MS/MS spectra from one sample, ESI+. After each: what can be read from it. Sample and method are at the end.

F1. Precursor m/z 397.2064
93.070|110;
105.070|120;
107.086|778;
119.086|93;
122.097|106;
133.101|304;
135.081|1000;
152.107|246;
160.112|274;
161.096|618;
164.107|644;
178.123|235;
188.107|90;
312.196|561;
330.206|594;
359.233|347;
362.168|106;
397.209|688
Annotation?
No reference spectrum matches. Formula candidates: C22H29N4OS+ (score 0.15, explains 84%). Small ions: 164.107 C10H14NO+, 160.112 C11H14N+, 152.107 C9H14NO+, 135.081 C9H11O+, 122.097 C8H12N+, 119.086 C9H11+, 107.086 C8H11+, 105.070 C8H9+, 93.070 C7H9+. Retention 5.9 min.

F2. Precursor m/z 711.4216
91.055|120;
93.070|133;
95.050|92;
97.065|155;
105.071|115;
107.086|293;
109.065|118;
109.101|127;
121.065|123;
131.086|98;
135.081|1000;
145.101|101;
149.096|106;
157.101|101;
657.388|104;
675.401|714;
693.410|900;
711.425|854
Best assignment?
Ion formula probably C40H59N2O9+. Retention 5.9 min.
Peak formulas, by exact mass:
  91.055: C7H7+
  93.070: C7H9+
  95.050: C6H7O+
  97.065: C6H9O+
  105.071: C8H9+
  107.086: C8H11+
  109.065: C7H9O+
  109.101: C8H13+
  121.065: C8H9O+
  131.086: C10H11+
  135.081: C9H11O+
  149.096: C10H13O+
  157.101: C12H13+
  657.388: C37H55NO9+•
  675.401: C40H55N2O7+ (2 H2O lost)
  711.425: C40H59N2O9+ (precursor)

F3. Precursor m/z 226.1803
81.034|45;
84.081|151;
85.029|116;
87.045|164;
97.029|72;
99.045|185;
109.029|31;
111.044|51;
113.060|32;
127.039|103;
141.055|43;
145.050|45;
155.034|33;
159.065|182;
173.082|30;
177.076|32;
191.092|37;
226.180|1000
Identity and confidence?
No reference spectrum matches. No confident formula. Small ions: 113.060 C6H9O2+, 111.044 C6H7O2+, 99.045 C5H7O2+, 97.029 C5H5O2+, 87.045 C4H7O2+, 85.029 C4H5O2+, 84.081 C5H10N+, 81.034 C5H5O+. Retention 0.7 min.

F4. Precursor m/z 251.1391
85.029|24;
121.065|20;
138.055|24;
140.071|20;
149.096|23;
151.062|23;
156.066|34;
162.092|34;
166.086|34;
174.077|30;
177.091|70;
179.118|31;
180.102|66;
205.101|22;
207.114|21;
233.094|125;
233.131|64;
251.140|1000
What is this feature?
Ion formula probably C13H19N2O3+. Retention 1.0 min.
Peak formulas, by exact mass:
  85.029: C4H5O2+ (C9H14N2O lost)
  121.065: C8H9O+ (C5H10N2O2 lost)
  138.055: C7H8NO2+ (C6H11NO lost)
  140.071: C7H10NO2+ (C6H9NO lost)
  149.096: C10H13O+ (C3H6N2O2 lost)
  156.066: C7H10NO3+ (C6H9N lost)
  162.092: C10H12NO+ (C3H7NO2 lost)
  166.086: C9H12NO2+ (C4H7NO lost)
  177.091: C11H13O2+ (C2H6N2O lost)
  179.118: C10H15N2O+ (C3H4O2 lost)
  180.102: C10H14NO2+ (C3H5NO lost)
  207.114: C11H15N2O2+ (C2H4O lost)
  251.140: C13H19N2O3+ (precursor)

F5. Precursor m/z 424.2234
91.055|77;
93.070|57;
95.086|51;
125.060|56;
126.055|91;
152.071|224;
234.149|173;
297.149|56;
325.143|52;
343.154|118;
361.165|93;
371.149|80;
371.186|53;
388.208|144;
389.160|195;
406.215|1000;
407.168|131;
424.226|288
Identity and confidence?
Ion formula probably C23H35ClNO4+. This scan alone may not settle the call. Retention 6.2 min.
Peak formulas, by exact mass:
  91.055: C7H7+
  93.070: C7H9+
  95.086: C7H11+
  125.060: C7H9O2+
  126.055: C6H8NO2+
  152.071: C8H10NO2+
  234.149: C14H20NO2+ (C9H15ClO2 lost)
  406.215: C23H33ClNO3+ (H2O lost)
  424.226: C23H35ClNO4+ (precursor)

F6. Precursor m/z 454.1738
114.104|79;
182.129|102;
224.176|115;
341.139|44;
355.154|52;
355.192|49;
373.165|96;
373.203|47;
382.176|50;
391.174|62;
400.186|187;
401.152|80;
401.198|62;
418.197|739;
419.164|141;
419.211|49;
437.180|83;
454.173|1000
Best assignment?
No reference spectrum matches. Formula candidates: C21H29ClN3O6+ (score 0.14, explains 73%). Precursor loses HCl to 418.197. Retention 6.4 min.

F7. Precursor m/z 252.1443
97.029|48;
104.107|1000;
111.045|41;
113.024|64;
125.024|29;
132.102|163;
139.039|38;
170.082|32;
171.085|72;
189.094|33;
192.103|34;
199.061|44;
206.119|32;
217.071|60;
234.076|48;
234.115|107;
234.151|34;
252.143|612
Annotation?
C10H22NO6+; most likely C10H22NO6 as [M]+. No structure assigned. This scan alone may not settle the call. Retention 0.8 min.
Structure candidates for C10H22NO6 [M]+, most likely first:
  C[N+](C)(C)CCOC(=O)C(O)C(O)C(O)CO (in silico), p=14%
  none of these, p=86%
Peak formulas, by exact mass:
  97.029: C5H5O2+ (C5H17NO4 lost)
  104.107: C5H14NO+ (C5H8O5 lost)
  111.045: C6H7O2+ (C4H15NO4 lost)
  113.024: C5H5O3+ (C5H17NO3 lost)
  132.102: C6H14NO2+ (C4H8O4 lost)
  252.143: C10H22NO6+ (precursor)

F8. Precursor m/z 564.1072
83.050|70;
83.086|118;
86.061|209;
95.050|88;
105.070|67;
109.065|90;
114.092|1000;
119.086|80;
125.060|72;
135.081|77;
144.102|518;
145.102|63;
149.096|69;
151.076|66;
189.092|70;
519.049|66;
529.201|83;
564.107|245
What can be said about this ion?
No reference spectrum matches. No confident formula. Small ions: 149.096 C10H13O+, 144.102 C7H14NO2+, 135.081 C9H11O+, 125.060 C7H9O2+, 119.086 C9H11+, 114.092 C6H12NO+, 109.065 C7H9O+, 105.070 C8H9+, 95.050 C6H7O+, 86.061 C4H8NO+, 83.086 C6H11+. Retention 6.4 min.

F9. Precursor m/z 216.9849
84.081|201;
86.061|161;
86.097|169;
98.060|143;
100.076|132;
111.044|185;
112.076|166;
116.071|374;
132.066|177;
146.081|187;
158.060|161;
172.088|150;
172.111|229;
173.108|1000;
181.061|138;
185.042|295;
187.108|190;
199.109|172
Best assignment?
Reads as inorganic or metal-containing ion. This scan alone may not settle the call. Retention 0.6 min.

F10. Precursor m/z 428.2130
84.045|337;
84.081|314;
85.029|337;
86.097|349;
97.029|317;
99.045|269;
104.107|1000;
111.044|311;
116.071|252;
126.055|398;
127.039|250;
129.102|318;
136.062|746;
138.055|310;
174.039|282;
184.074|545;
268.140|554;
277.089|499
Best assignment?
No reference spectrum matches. No confident formula. Precursor loses C12H20O10 to 104.107. Small ions: 138.055 C7H8NO2+, 136.062 C5H6N5+, 129.102 C6H13N2O+, 127.039 C6H7O3+, 126.055 C6H8NO2+, 116.071 C5H10NO2+, 111.044 C6H7O2+, 104.107 C5H14NO+, 99.045 C5H7O2+, 97.029 C5H5O2+, 86.097 C5H12N+, 84.081 C5H10N+, 84.045 C4H6NO+. Retention 0.6 min.

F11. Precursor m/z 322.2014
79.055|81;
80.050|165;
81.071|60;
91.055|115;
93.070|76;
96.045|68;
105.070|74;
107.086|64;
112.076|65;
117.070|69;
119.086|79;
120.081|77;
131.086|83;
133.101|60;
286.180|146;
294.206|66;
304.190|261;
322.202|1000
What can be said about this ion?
The ion is C18H28NO4+. Retention 6.1 min.
Peak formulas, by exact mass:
  79.055: C6H7+
  80.050: C5H6N+
  81.071: C6H9+
  91.055: C7H7+
  93.070: C7H9+
  96.045: C5H6NO+
  105.070: C8H9+
  107.086: C8H11+
  112.076: C6H10NO+
  117.070: C9H9+
  119.086: C9H11+
  120.081: C8H10N+
  131.086: C10H11+ (C8H17NO4 lost)
  286.180: C18H24NO2+ (2 H2O lost)
  294.206: C17H28NO3+ (CO lost)
  322.202: C18H28NO4+ (precursor)

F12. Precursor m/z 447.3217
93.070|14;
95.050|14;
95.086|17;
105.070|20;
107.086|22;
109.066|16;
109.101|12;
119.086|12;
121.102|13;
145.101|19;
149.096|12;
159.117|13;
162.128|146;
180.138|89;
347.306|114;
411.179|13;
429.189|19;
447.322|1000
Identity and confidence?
Ion formula probably C26H43N2O4+. Retention 6.6 min.
Peak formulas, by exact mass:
  93.070: C7H9+
  95.050: C6H7O+
  95.086: C7H11+
  105.070: C8H9+
  107.086: C8H11+
  109.066: C7H9O+
  109.101: C8H13+
  119.086: C9H11+
  121.102: C9H13+
  149.096: C10H13O+
  159.117: C12H15+
  162.128: C11H16N+
  180.138: C11H18NO+
  347.306: C22H39N2O+ (C4H4O3 lost)
  447.322: C26H43N2O4+ (precursor)

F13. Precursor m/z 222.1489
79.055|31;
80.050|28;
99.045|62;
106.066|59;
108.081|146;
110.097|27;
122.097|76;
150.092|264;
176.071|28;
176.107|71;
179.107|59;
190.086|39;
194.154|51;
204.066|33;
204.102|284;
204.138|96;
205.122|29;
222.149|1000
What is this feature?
The ion is C13H20NO2+. Retention 3.3 min.
Peak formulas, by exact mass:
  79.055: C6H7+ (C7H13NO2 lost)
  80.050: C5H6N+ (C8H14O2 lost)
  99.045: C5H7O2+ (C8H13N lost)
  106.066: C7H8N+ (C6H12O2 lost)
  108.081: C7H10N+ (C6H10O2 lost)
  110.097: C7H12N+ (C6H8O2 lost)
  122.097: C8H12N+ (C5H8O2 lost)
  150.092: C9H12NO+ (C4H8O lost)
  176.107: C11H14NO+ (C2H6O lost)
  179.107: C11H15O2+ (C2H5N lost)
  194.154: C12H20NO+ (CO lost)
  204.138: C13H18NO+ (H2O lost)
  205.122: C13H17O2+ (NH3 lost)
  222.149: C13H20NO2+ (precursor)

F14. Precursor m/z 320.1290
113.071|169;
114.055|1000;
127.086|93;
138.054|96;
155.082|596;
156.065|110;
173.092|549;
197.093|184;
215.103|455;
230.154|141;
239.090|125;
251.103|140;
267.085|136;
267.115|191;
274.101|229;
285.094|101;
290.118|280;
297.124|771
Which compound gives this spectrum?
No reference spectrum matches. No confident formula. Small ions: 173.092 C7H13N2O3+, 155.082 C7H11N2O2+, 114.055 C5H8NO2+, 113.071 C5H9N2O+. Retention 1.5 min.

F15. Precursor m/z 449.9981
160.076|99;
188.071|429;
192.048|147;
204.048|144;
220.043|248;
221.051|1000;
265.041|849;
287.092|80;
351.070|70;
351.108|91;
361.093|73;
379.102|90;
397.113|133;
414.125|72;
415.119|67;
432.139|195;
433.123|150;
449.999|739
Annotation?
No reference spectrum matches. No confident formula. Retention 1.4 min.

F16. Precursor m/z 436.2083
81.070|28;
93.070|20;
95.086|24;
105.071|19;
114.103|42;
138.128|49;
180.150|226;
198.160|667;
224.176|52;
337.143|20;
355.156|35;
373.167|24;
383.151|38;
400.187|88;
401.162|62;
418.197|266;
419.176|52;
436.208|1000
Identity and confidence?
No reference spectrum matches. Formula candidates: C21H30N3O7+ (score 0.82, explains 78%). Top candidate: [M+H]+ of C21H29N3O7. Assuming C21H30N3O7+: fragments: 418.197 C21H28N3O6+, 400.187 C21H26N3O5+, 224.176 C12H22N3O+, 198.160 C10H20N3O+, 180.150 C10H18N3+, 138.128 C9H16N+, 114.103 C5H12N3+, 81.070 C6H9+. Retention 5.1 min.

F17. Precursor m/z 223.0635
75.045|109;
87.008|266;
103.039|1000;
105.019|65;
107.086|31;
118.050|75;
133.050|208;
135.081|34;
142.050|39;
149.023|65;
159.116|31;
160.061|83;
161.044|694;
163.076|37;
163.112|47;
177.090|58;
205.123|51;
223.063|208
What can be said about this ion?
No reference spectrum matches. No confident formula. Small ions: 133.050 C5H9O4+, 105.019 C3H5O4+, 103.039 C4H7O3+, 87.008 C3H3O3+, 75.045 C3H7O2+. Retention 0.8 min.

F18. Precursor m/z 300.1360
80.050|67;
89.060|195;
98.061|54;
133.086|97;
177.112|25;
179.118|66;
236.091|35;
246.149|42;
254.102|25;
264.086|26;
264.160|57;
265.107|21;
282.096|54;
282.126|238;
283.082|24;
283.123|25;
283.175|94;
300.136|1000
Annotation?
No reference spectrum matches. Formula candidates: C14H23NO4P+ (score 0.75, explains 45%); C15H23ClNO3+ (score 0.22, explains 51%). Top candidate: [M+H]+ of C14H22NO4P. Assuming C14H23NO4P+: fragments: 282.126 C14H21NO3P+, 98.061 C5H8NO+, 80.050 C5H6N+. Precursor loses H2O to 282.126. Retention 2.0 min.

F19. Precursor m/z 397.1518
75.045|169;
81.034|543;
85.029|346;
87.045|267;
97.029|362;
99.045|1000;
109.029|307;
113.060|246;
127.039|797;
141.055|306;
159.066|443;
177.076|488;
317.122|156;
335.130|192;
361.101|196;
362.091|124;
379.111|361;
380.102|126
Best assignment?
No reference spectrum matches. No confident formula. Small ions: 159.066 C7H11O4+, 141.055 C7H9O3+, 127.039 C6H7O3+, 113.060 C6H9O2+, 109.029 C6H5O2+, 99.045 C5H7O2+, 97.029 C5H5O2+, 87.045 C4H7O2+, 85.029 C4H5O2+, 81.034 C5H5O+, 75.045 C3H7O2+. Retention 1.0 min.

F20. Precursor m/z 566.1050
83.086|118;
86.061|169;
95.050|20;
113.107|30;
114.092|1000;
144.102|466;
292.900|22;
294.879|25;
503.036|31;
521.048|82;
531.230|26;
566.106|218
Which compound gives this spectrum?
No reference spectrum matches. No confident formula. Small ions: 144.102 C7H14NO2+, 114.092 C6H12NO+, 86.061 C4H8NO+, 83.086 C6H11+. Retention 6.4 min.

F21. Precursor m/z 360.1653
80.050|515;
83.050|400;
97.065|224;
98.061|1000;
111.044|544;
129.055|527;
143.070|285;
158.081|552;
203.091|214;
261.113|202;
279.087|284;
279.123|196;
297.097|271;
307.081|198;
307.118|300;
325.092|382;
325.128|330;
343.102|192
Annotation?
Ion formula probably C16H26NO8+. Retention 3.1 min.
Peak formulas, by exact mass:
  83.050: C5H7O+
  97.065: C6H9O+
  111.044: C6H7O2+
  129.055: C6H9O3+
  143.070: C7H11O3+
  158.081: C7H12NO3+
  261.113: C15H17O4+ (CH9NO4 lost)
  279.087: C14H15O6+ (C2H11NO2 lost)
  279.123: C15H19O5+ (CH7NO3 lost)
  297.097: C14H17O7+ (C2H9NO lost)
  307.118: C16H19O6+ (2 H2O + NH3 lost)
  325.128: C16H21O7+ (H2O + NH3 lost)

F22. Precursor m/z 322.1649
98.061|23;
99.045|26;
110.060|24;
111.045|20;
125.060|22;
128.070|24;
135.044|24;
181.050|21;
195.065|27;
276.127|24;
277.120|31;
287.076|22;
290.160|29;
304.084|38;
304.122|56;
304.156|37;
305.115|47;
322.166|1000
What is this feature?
C17H24NO5+; most likely C17H23NO5 as [M+H]+. No structure assigned. Retention 1.1 min.
Peak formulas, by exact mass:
  98.061: C5H8NO+
  99.045: C5H7O2+
  110.060: C6H8NO+
  111.045: C6H7O2+
  125.060: C7H9O2+ (C10H15NO3 lost)
  128.070: C6H10NO2+ (C11H14O3 lost)
  135.044: C8H7O2+ (C9H17NO3 lost)
  181.050: C9H9O4+ (C8H15NO lost)
  195.065: C10H11O4+ (C7H13NO lost)
  304.156: C17H22NO4+ (H2O lost)
  322.166: C17H24NO5+ (precursor)

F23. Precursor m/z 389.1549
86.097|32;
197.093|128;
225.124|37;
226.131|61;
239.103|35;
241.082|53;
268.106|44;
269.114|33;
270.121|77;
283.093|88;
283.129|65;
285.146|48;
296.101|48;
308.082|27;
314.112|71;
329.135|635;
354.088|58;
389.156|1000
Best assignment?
C16H25N2O9+; most likely C16H24N2O9 as [M+H]+. No structure assigned. Class: Carboxylic acids and derivatives. Retention 1.3 min.
Peak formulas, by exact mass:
  86.097: C5H12N+
  197.093: C9H13N2O3+ (C7H12O6 lost)
  225.124: C11H17N2O3+ (C5H8O6 lost)
  239.103: C11H15N2O4+ (C5H10O5 lost)
  241.082: C10H13N2O5+ (C6H12O4 lost)
  269.114: C12H17N2O5+ (C4H8O4 lost)
  270.121: C12H18N2O5+•
  283.093: C12H15N2O6+ (C4H10O3 lost)
  283.129: C13H19N2O5+ (C3H6O4 lost)
  285.146: C13H21N2O5+ (C3H4O4 lost)
  314.112: C13H18N2O7+•
  329.135: C14H21N2O7+ (C2H4O2 lost)
  389.156: C16H25N2O9+ (precursor)

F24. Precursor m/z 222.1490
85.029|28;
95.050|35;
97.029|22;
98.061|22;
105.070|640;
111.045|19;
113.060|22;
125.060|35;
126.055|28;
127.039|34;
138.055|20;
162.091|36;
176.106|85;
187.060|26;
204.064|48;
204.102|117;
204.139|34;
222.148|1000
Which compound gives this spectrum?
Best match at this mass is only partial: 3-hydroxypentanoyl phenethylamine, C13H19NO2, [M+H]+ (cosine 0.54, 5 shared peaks). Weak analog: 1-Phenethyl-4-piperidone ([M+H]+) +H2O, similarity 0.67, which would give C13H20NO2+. Formula candidates: C13H20NO2+ (score 0.88, explains 64%). Assuming C13H20NO2+: assigned ions: 204.139 C13H18NO+, 162.091 C10H12NO+, 126.055 C6H8NO2+, 125.060 C7H9O2+, 105.070 C8H9+, 95.050 C6H7O+, 85.029 C4H5O2+. Precursor loses C2H6O to 176.106. Retention 1.0 min.

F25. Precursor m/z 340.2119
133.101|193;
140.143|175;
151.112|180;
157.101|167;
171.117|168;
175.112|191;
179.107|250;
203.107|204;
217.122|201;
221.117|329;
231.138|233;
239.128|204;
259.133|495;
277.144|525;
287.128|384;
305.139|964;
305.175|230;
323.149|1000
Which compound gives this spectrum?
Ion formula probably C18H30NO5+. Retention 6.0 min.
Peak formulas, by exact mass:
  151.112: C10H15O+ (C8H15NO4 lost)
  157.101: C12H13+ (C6H17NO5 lost)
  171.117: C13H15+ (C5H15NO5 lost)
  175.112: C12H15O+ (C6H15NO4 lost)
  179.107: C11H15O2+ (C7H15NO3 lost)
  221.117: C13H17O3+ (C5H13NO2 lost)
  231.138: C15H19O2+ (C3H11NO3 lost)
  239.128: C13H19O4+ (C5H11NO lost)
  259.133: C16H19O3+ (C2H11NO2 lost)
  277.144: C16H21O4+ (C2H9NO lost)
  305.175: C18H25O4+ (H2O + NH3 lost)

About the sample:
Source given for the study: environmental samples
MS platform: Q Exactive
Preparation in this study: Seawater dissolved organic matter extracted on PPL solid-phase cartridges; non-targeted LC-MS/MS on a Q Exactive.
Extract: PPL solid-phase extraction
Setting: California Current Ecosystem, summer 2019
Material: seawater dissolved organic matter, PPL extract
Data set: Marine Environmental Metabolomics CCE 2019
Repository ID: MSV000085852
